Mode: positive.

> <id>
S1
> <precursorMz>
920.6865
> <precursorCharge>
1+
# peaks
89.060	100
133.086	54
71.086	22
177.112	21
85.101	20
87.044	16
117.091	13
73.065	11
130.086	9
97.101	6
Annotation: Tentatively CCCCCCCCCCCCCCCCOCCOCCOCCOCCOCCOCCOCCOCCOCCOCCOCCOCCOCCOCCOCCO or a related isomer (C46H94O16, [M+NH4]+). Confidence 0.51. Retention 512 s.
Ranked candidates for C46H94O16 [M+NH4]+: CCCCCCCCCCCCCCCCOCCOCCOCCOCCOCCOCCOCCOCCOCCOCCOCCOCCOCCOCCOCCO 0.37; none of these 0.63
Peaks: m/z 177.112 C8H17O4+; m/z 133.086 C6H13O3+; m/z 117.091 C6H13O2+; m/z 97.101 C7H13+; m/z 89.060 C4H9O2+; m/z 87.044 C4H7O2+; m/z 85.101 C6H13+; m/z 73.065 C4H9O+; m/z 71.086 C5H11+

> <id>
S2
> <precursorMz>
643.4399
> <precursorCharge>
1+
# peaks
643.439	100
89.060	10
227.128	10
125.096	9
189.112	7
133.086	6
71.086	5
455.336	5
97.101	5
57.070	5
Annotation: Tentative composition C35H63O10+. Confidence 0.58. Retention 515 s.
Peaks: m/z 643.439 C35H63O10+ (precursor); m/z 455.336 C26H47O6+ (loss of C9H16O4); m/z 227.128 C12H19O4+; m/z 189.112 C9H17O4+; m/z 125.096 C8H13O+; m/z 97.101 C7H13+; m/z 71.086 C5H11+; m/z 57.070 C4H9+

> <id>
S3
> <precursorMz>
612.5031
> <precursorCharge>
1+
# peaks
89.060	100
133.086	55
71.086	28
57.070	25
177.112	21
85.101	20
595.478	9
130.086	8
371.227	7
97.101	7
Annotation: Tentatively CCCCCCCCCCCCCCCCOCCOCCOCCOCCOCCOCCOCCOCCO or a related isomer (C32H66O9, [M+NH4]+). Confidence 0.69. Retention 522 s.
Ranked candidates for C32H66O9 [M+NH4]+: CCCCCCCCCCCCCCCCOCCOCCOCCOCCOCCOCCOCCOCCO 0.69; none of these 0.31
Peaks: m/z 595.478 C32H67O9+ (loss of NH3); m/z 371.227 C16H35O9+; m/z 97.101 C7H13+; m/z 85.101 C6H13+; m/z 71.086 C5H11+; m/z 57.070 C4H9+

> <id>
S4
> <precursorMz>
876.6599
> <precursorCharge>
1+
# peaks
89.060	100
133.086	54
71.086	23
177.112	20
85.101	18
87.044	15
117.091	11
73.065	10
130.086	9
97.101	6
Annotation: Tentatively CCCCCCCCCCCCCCCCOCCOCCOCCOCCOCCOCCOCCOCCOCCOCCOCCOCCOCCOCCO or a related isomer (C44H90O15, [M+NH4]+). Confidence 0.52. Retention 514 s.
Ranked candidates for C44H90O15 [M+NH4]+: CCCCCCCCCCCCCCCCOCCOCCOCCOCCOCCOCCOCCOCCOCCOCCOCCOCCOCCOCCO 0.43; none of these 0.57
Peaks: m/z 177.112 C8H17O4+; m/z 133.086 C6H13O3+; m/z 117.091 C6H13O2+; m/z 97.101 C7H13+; m/z 89.060 C4H9O2+; m/z 87.044 C4H7O2+; m/z 85.101 C6H13+; m/z 73.065 C4H9O+; m/z 71.086 C5H11+

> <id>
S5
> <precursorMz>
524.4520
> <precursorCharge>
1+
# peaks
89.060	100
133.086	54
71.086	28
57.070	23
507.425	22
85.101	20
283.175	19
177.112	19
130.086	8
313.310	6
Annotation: Tentatively CCCCCCCCCCCCCCCCOCCOCCOCCOCCOCCOCCO or a related isomer (C28H58O7, [M+NH4]+). Confidence 0.65. Retention 525 s.
Ranked candidates for C28H58O7 [M+NH4]+: CCCCCCCCCCCCCCCCOCCOCCOCCOCCOCCOCCO 0.65; none of these 0.35
Peaks: m/z 507.425 C28H59O7+ (loss of NH3); m/z 283.175 C12H27O7+; m/z 85.101 C6H13+; m/z 71.086 C5H11+; m/z 57.070 C4H9+

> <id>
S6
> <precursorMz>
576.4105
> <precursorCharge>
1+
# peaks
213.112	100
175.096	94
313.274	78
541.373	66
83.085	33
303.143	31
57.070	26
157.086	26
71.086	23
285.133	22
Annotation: Tentative composition C30H58NO9+. Retention 517 s.
Peaks: m/z 541.373 C30H53O8+ (loss of H2O + NH3); m/z 313.274 C19H37O3+; m/z 303.143 C14H23O7+; m/z 285.133 C14H21O6+; m/z 213.112 C11H17O4+; m/z 175.096 C8H15O4+; m/z 157.086 C8H13O3+; m/z 83.085 C6H11+; m/z 71.086 C5H11+; m/z 57.070 C4H9+

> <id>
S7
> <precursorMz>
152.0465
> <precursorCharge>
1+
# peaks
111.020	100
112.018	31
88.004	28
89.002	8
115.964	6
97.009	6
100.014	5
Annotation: Candidate ion formulas, none certain: C9H7NNa+ (score 0.08, explains 38%). Retention 511 s.

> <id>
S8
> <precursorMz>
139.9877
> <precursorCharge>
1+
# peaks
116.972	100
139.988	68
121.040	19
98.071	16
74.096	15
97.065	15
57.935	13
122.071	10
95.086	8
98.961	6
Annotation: Reads as inorganic or metal-containing ion. A better scan would help confirm this. Confidence 0.78. Retention 530 s.

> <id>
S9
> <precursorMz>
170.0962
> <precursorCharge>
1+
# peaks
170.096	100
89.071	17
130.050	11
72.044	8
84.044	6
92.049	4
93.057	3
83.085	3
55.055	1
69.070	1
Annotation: Ion formula C12H12N+; adduct and structure open. Retention 511 s.

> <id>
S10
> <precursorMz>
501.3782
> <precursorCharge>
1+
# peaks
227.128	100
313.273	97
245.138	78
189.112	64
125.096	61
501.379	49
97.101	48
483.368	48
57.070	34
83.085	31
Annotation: Tentative composition C28H53O7+. Retention 513 s.
Peaks: m/z 501.379 C28H53O7+ (precursor); m/z 483.368 C28H51O6+ (loss of H2O); m/z 313.273 C19H37O3+ (loss of C9H16O4); m/z 245.138 C12H21O5+; m/z 227.128 C12H19O4+; m/z 189.112 C9H17O4+; m/z 125.096 C8H13O+; m/z 97.101 C7H13+; m/z 83.085 C6H11+; m/z 57.070 C4H9+

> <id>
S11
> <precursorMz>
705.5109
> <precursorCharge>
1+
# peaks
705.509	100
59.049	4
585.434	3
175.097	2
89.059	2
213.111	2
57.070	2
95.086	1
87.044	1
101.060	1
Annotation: Tentative composition C36H74NaO11+. Another ion of the same compound would help confirm this. Confidence 0.63. Retention 521 s.
Peaks: m/z 705.509 C36H74NaO11+ (precursor); m/z 213.111 C11H17O4+; m/z 175.097 C8H15O4+; m/z 101.060 C5H9O2+; m/z 95.086 C7H11+; m/z 89.059 C4H9O2+; m/z 87.044 C4H7O2+; m/z 59.049 C3H7O+; m/z 57.070 C4H9+

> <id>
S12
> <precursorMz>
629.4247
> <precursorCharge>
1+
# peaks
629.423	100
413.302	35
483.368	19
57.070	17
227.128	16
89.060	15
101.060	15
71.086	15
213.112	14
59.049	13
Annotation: Tentative composition C34H61O10+. Confidence 0.77. Retention 523 s.
Peaks: m/z 629.423 C34H61O10+ (precursor); m/z 483.368 C28H51O6+ (loss of C6H10O4); m/z 227.128 C12H19O4+; m/z 213.112 C11H17O4+; m/z 101.060 C5H9O2+; m/z 71.086 C5H11+; m/z 59.049 C3H7O+; m/z 57.070 C4H9+

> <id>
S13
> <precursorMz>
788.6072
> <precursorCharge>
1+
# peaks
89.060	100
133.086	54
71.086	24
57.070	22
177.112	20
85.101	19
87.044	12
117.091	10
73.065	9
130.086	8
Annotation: Tentatively CCCCCCCCCCCCCCCCOCCOCCOCCOCCOCCOCCOCCOCCOCCOCCOCCOCCO or a related isomer (C40H82O13, [M+NH4]+). Confidence 0.52. Retention 516 s.
Ranked candidates for C40H82O13 [M+NH4]+: CCCCCCCCCCCCCCCCOCCOCCOCCOCCOCCOCCOCCOCCOCCOCCOCCOCCO 0.38; CCCCCCCCC(CCCCCC)COCCOCCOCCOCCOCCOCCOCCOCCOCCOCCOCCOCCO 0.05; CCCCCCCCCCCCC(CC)COCCOCCOCCOCCOCCOCCOCCOCCOCCOCCOCCOCCO 0.04; none of these 0.53
Peaks: m/z 177.112 C8H17O4+; m/z 133.086 C6H13O3+; m/z 117.091 C6H13O2+; m/z 89.060 C4H9O2+; m/z 87.044 C4H7O2+; m/z 85.101 C6H13+; m/z 73.065 C4H9O+; m/z 71.086 C5H11+; m/z 57.070 C4H9+

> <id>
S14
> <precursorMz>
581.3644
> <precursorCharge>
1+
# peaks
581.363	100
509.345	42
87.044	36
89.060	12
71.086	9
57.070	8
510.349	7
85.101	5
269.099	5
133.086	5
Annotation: Tentative composition C30H54NaO9+. Retention 516 s.
Peaks: m/z 581.363 C30H54NaO9+ (precursor); m/z 509.345 C27H50NaO7+ (loss of C3H4O2); m/z 269.099 C11H18NaO6+; m/z 133.086 C6H13O3+; m/z 89.060 C4H9O2+; m/z 87.044 C4H7O2+; m/z 85.101 C6H13+; m/z 71.086 C5H11+; m/z 57.070 C4H9+

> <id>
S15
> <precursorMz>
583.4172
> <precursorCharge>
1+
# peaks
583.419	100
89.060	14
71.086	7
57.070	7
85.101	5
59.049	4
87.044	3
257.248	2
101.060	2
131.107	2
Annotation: By mass alone: 131.107 C7H15O2+, 101.060 C5H9O2+, 89.060 C4H9O2+, 87.044 C4H7O2+, 85.101 C6H13+, 71.086 C5H11+, 59.049 C3H7O+, 57.070 C4H9+. Commonly read as 89.060 (polyethylene glycol unit), though other structures fit. Retention 528 s.

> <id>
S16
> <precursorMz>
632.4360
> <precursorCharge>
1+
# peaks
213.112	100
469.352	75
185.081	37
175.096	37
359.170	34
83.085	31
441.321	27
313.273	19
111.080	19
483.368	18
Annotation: Tentative composition C33H62NO10+. Confidence 0.56. Retention 512 s.
Peaks: m/z 483.368 C28H51O6+ (loss of C5H11NO4); m/z 469.352 C27H49O6+ (loss of C6H13NO4); m/z 441.321 C25H45O6+ (loss of C8H17NO4); m/z 359.170 C17H27O8+; m/z 313.273 C19H37O3+; m/z 213.112 C11H17O4+; m/z 185.081 C9H13O4+; m/z 175.096 C8H15O4+; m/z 111.080 C7H11O+; m/z 83.085 C6H11+

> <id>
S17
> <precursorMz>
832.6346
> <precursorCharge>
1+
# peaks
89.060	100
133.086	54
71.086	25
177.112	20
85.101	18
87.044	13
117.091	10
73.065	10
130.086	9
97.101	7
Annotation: Tentatively CCCCCCCCCCCCCCCCOCCOCCOCCOCCOCCOCCOCCOCCOCCOCCOCCOCCOCCO or a related isomer (C42H86O14, [M+NH4]+). Likely class: Organooxygen compounds. Confidence 0.56. Retention 515 s.
Ranked candidates for C42H86O14 [M+NH4]+: CCCCCCCCCCCCCCCCOCCOCCOCCOCCOCCOCCOCCOCCOCCOCCOCCOCCOCCO 0.56; none of these 0.44
Peaks: m/z 177.112 C8H17O4+; m/z 133.086 C6H13O3+; m/z 117.091 C6H13O2+; m/z 97.101 C7H13+; m/z 89.060 C4H9O2+; m/z 87.044 C4H7O2+; m/z 85.101 C6H13+; m/z 73.065 C4H9O+; m/z 71.086 C5H11+

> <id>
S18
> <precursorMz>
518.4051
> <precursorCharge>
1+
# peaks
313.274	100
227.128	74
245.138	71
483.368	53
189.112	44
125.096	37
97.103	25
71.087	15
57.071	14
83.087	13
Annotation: Tentative composition C28H56NO7+. Retention 512 s.
Peaks: m/z 483.368 C28H51O6+ (loss of H2O + NH3); m/z 313.274 C19H37O3+; m/z 245.138 C12H21O5+; m/z 227.128 C12H19O4+; m/z 189.112 C9H17O4+; m/z 125.096 C8H13O+

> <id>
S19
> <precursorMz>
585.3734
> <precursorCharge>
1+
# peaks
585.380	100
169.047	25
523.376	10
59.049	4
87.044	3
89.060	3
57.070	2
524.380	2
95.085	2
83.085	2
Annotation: By mass alone: 95.085 C7H11+, 89.060 C4H9O2+, 87.044 C4H7O2+, 83.085 C6H11+, 59.049 C3H7O+, 57.070 C4H9+. Retention 510 s.

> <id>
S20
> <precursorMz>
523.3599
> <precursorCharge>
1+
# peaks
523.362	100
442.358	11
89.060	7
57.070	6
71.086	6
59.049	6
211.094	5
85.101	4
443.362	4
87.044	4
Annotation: Ion formula C28H52NaO7+; adduct and structure open. Likely class: Glycerolipids. Confidence 0.94. Retention 522 s.
Peaks: m/z 523.362 C28H52NaO7+ (precursor); m/z 211.094 C9H16NaO4+; m/z 87.044 C4H7O2+; m/z 85.101 C6H13+; m/z 71.086 C5H11+; m/z 59.049 C3H7O+; m/z 57.070 C4H9+

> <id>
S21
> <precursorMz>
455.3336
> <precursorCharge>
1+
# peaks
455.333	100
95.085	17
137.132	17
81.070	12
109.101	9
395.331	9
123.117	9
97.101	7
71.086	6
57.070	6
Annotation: Tentative composition C24H48NaO6+. Another ion of the same compound would help confirm this. Confidence 0.54. Retention 522 s.
Peaks: m/z 455.333 C24H48NaO6+ (precursor); m/z 137.132 C10H17+; m/z 123.117 C9H15+; m/z 109.101 C8H13+; m/z 97.101 C7H13+; m/z 95.085 C7H11+; m/z 81.070 C6H9+; m/z 71.086 C5H11+; m/z 57.070 C4H9+

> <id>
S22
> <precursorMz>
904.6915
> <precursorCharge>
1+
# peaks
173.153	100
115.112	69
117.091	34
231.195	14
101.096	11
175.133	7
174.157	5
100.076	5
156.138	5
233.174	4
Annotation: Tentative composition C46H98NO15+. Likely class: Organooxygen compounds. Confidence 0.66. Retention 518 s.
Ranked candidates for C46H94O15 [M+NH4]+: CCCCOCC(C)OCC(C)OCC(C)OCC(C)OCC(C)OCC(C)OCC(C)OCC(C)OCC(C)OCC(C)OCC(C)OCC(C)OCC(C)OCC(C)O 0.43; CCCCOC(C)COC(C)COC(C)COC(C)COC(C)COC(C)COC(C)COC(C)COC(C)COC(C)COC(C)COC(C)COC(C)COC(C)CO 0.09; none of these 0.48
Peaks: m/z 233.174 C12H25O4+; m/z 231.195 C13H27O3+; m/z 175.133 C9H19O3+; m/z 173.153 C10H21O2+; m/z 156.138 C9H18NO+; m/z 117.091 C6H13O2+; m/z 115.112 C7H15O+; m/z 101.096 C6H13O+

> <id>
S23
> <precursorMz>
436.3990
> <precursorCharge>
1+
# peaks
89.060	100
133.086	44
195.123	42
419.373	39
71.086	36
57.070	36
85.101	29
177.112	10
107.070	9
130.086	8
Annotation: Tentatively 2-[2-[2-(2-hexadecoxyethoxy)ethoxy]ethoxy]ethanol, CCCCCCCCCCCCCCCCOCCOCCOCCOCCO or a related isomer (C24H50O5, [M+NH4]+). Likely class: Organooxygen compounds. Confidence 0.70. Retention 528 s.
Ranked candidates for C24H50O5 [M+NH4]+: 2-[2-[2-(2-hexadecoxyethoxy)ethoxy]ethoxy]ethanol, CCCCCCCCCCCCCCCCOCCOCCOCCOCCO 0.70; none of these 0.30
Peaks: m/z 419.373 C24H51O5+ (loss of NH3); m/z 195.123 C8H19O5+; m/z 107.070 C4H11O3+; m/z 85.101 C6H13+; m/z 71.086 C5H11+; m/z 57.070 C4H9+

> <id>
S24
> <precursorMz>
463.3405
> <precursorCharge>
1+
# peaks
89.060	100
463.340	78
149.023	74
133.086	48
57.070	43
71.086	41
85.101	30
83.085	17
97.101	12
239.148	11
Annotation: By mass alone: 133.086 C6H13O3+, 97.101 C7H13+, 89.060 C4H9O2+, 85.101 C6H13+, 83.085 C6H11+, 71.086 C5H11+, 57.070 C4H9+. Commonly read as 133.086 (polyethylene glycol unit), 89.060 (polyethylene glycol unit), though other structures fit. Retention 530 s.

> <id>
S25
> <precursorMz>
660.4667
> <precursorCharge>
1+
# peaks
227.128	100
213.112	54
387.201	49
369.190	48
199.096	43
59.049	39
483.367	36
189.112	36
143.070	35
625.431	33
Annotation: Tentative composition C35H66NO10+. Retention 527 s.
Peaks: m/z 625.431 C35H61O9+ (loss of H2O + NH3); m/z 483.367 C28H51O6+ (loss of C7H15NO4); m/z 387.201 C19H31O8+; m/z 227.128 C12H19O4+; m/z 213.112 C11H17O4+; m/z 199.096 C10H15O4+; m/z 189.112 C9H17O4+; m/z 143.070 C7H11O3+; m/z 59.049 C3H7O+

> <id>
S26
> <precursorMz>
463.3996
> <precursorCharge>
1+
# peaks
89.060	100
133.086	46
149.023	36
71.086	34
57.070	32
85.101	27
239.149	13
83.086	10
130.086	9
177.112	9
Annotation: Tentatively 2-[2-[2-[2-(2-hexadecoxyethoxy)ethoxy]ethoxy]ethoxy]ethanol, CCCCCCCCCCCCCCCCOCCOCCOCCOCCOCCO or a related isomer (C26H54O6, [M+H]+). Confidence 0.51. Retention 529 s.
Ranked candidates for C26H54O6 [M+H]+: 2-[2-[2-[2-(2-hexadecoxyethoxy)ethoxy]ethoxy]ethoxy]ethanol, CCCCCCCCCCCCCCCCOCCOCCOCCOCCOCCO 0.38; none of these 0.62
Peaks: m/z 239.149 C10H23O6+; m/z 85.101 C6H13+; m/z 83.086 C6H11+; m/z 71.086 C5H11+; m/z 57.070 C4H9+

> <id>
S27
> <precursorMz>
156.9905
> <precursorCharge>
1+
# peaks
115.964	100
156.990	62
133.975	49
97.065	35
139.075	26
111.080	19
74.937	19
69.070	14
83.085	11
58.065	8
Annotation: Reads as inorganic or metal-containing ion. A better scan would help confirm this. Confidence 0.78. Retention 523 s.

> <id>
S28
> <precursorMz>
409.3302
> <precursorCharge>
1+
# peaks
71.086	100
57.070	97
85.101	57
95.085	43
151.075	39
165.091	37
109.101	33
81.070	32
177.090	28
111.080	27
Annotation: Tentative composition C25H45O4+. Another ion of the same compound would help confirm this. Confidence 0.87. Retention 523 s.
Peaks: m/z 177.090 C11H13O2+; m/z 165.091 C10H13O2+; m/z 151.075 C9H11O2+; m/z 111.080 C7H11O+; m/z 109.101 C8H13+; m/z 95.085 C7H11+; m/z 85.101 C6H13+; m/z 81.070 C6H9+; m/z 71.086 C5H11+; m/z 57.070 C4H9+

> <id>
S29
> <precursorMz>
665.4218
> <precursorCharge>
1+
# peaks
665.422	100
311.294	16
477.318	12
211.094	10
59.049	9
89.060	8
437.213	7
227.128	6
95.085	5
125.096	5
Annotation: Tentative composition C35H62NaO10+. Retention 514 s.
Peaks: m/z 665.422 C35H62NaO10+ (precursor); m/z 477.318 C26H46NaO6+ (loss of C9H16O4); m/z 437.213 C21H34NaO8+; m/z 311.294 C20H39O2+; m/z 227.128 C12H19O4+; m/z 211.094 C9H16NaO4+; m/z 125.096 C8H13O+; m/z 95.085 C7H11+; m/z 59.049 C3H7O+

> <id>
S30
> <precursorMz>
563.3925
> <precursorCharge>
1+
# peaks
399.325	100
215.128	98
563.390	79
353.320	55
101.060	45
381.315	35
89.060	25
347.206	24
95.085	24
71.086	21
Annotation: Candidate ion formulas, none certain: C33H55O7+ (score 0.52, explains 96%). The first would be C33H54O7 as [M+H]+. If C33H55O7+: fragments: 399.325 C27H43O2+, 381.315 C27H41O+, 353.320 C26H41+, 347.206 C17H31O7+, 215.128 C11H19O4+, 101.060 C5H9O2+, 95.085 C7H11+, 71.086 C5H11+. Retention 510 s.

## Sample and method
Source given for the study: built environment
Acquired on: Q Exactive
Sample metadata: method: C18 positive ESI Q Exactive Plus; setting: research building; extract: 50% ethanol; surface location: stair_handrail; material: metal surface swab
Title: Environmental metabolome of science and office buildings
